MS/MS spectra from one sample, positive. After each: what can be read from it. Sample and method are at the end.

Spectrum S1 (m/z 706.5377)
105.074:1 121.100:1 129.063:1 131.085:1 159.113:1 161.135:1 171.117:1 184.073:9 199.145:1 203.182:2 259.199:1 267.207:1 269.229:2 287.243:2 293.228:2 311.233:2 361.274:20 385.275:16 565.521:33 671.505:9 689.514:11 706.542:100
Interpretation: Precursor loses NH3 to 689.514, C2H8NO4P to 565.521. Formula: undetermined. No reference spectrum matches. RT 7.1 min.

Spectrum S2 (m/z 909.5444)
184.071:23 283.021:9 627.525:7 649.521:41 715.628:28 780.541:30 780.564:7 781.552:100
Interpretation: A weak lead: PI 38:4, C47H83O13P, [M+Na]+. RT 5.9 min.

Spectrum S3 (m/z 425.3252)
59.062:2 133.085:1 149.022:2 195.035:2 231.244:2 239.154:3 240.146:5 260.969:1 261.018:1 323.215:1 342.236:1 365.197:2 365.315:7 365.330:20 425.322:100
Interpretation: The ion is C23H46NaO5+. Another ion of the same compound would help confirm this. RT 3.6 min.

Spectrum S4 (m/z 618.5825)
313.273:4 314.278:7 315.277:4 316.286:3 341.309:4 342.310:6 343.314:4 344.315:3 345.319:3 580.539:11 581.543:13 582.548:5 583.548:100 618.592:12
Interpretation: Precursor loses H2O + NH3 to 583.548. Tentative composition C40H76NO3+. RT 8.5 min.
Chance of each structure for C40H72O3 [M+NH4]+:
  CCCCCCCCCCCCCCCCOC(=O)CCC(C)C1CCC2C3CCC4CC(O)CCC4(C)C3CCC12C (in silico) (13%)
  something else (87%)

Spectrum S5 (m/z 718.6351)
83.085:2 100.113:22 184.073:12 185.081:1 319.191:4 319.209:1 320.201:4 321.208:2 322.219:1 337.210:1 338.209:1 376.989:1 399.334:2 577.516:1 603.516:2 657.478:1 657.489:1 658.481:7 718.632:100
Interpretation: Fragments with one fitting formula: 100.113 C6H14N+, 83.085 C6H11+. Formula: undetermined. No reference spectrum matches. RT 7.8 min.

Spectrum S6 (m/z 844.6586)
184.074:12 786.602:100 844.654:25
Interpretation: Tentative composition C49H92NNaO6P+. Another ion of the same compound would help confirm this. Some main peaks are unassigned, so the spectrum may be mixed. RT 7.9 min.

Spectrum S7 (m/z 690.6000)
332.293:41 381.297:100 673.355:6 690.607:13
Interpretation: Tentative composition C41H81NNaO5+. Another ion of the same compound would help confirm this. RT 3.7 min.

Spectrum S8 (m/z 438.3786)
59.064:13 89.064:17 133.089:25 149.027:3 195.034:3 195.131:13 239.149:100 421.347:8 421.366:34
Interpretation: Tentative composition C23H52NO6+. This scan alone may not settle the call. RT 5.8 min.

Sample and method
Source: Homo sapiens
Study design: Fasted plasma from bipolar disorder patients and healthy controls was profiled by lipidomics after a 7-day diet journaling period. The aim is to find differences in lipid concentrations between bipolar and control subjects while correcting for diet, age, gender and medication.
Method: positive mode QTOF
Material: fasted plasma
Clinical group: bipolar disorder (type I)
Dataset: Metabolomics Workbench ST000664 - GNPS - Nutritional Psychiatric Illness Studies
